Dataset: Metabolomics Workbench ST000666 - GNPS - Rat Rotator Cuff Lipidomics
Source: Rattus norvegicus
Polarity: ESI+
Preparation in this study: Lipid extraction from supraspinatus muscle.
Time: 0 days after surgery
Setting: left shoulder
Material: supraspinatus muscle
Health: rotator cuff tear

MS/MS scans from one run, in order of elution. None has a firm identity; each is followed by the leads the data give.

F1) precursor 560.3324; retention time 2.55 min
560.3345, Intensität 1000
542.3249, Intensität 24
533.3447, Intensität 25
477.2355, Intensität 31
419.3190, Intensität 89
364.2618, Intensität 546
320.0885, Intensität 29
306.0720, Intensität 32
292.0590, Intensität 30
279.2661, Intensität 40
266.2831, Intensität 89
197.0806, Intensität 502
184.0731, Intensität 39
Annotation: Fragment formulas: 542.3249 C28H49NO7P+, 320.0885 C12H19NO7P+, 266.2831 C18H36N+, 197.0806 C10H13O4+. Best ion formula, uncertain: C28H51NO8P+. Likely class: Glycerophospholipids. Estimated probability 0.74.

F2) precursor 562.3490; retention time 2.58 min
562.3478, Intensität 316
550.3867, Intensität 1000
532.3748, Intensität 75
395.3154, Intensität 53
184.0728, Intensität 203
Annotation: Ion formula C28H53NO8P+; adduct and structure open. Another ion of the same compound would help confirm this. Some main peaks are unassigned, so the spectrum may be mixed.

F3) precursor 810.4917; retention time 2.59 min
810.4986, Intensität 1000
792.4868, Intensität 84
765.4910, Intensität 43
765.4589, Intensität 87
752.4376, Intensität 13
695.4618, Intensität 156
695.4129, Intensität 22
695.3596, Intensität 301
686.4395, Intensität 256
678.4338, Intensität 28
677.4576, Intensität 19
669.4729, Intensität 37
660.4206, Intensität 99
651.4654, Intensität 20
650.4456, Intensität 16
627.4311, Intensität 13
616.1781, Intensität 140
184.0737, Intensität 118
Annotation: Neutral losses: H2O to 792.4868, C2H8NO4P to 669.4729.

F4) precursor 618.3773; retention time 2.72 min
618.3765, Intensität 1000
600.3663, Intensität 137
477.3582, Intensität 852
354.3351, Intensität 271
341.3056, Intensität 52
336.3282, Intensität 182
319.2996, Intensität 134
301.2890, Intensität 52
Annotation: Neutral losses: H2O to 600.3663, C2H8NO4P to 477.3582.

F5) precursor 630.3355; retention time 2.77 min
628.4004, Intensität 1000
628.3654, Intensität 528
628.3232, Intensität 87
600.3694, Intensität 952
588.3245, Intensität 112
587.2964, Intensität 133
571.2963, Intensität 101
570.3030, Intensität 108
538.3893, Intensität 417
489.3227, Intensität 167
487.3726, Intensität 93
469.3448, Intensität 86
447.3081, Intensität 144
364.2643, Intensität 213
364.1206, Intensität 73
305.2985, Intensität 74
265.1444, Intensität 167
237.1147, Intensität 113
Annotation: Neutral losses: C2H2O to 588.3245. Best ion formula, uncertain: C29H54NNaO10P+. Another ion of the same compound would help confirm this. Some main peaks are unassigned, so the spectrum may be mixed.

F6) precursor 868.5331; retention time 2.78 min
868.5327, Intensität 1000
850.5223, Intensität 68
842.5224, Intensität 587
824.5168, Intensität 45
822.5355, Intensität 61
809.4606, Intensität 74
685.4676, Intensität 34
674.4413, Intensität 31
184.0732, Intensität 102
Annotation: Neutral losses: H2O to 850.5223, C3H9N to 809.4606.

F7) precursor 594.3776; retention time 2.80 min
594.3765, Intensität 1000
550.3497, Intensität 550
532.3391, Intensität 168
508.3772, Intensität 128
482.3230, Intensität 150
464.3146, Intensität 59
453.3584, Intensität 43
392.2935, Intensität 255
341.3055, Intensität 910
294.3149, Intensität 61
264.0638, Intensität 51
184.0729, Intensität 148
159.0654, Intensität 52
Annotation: Neutral losses: C3H2O3 to 508.3772. Candidate ion formulas, none certain: C29H57NO9P+ (score 0.14, explains 92%).

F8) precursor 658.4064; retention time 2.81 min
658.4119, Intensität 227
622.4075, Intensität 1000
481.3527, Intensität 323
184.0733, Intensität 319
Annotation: Best ion formula, uncertain: C34H61NO9P+.
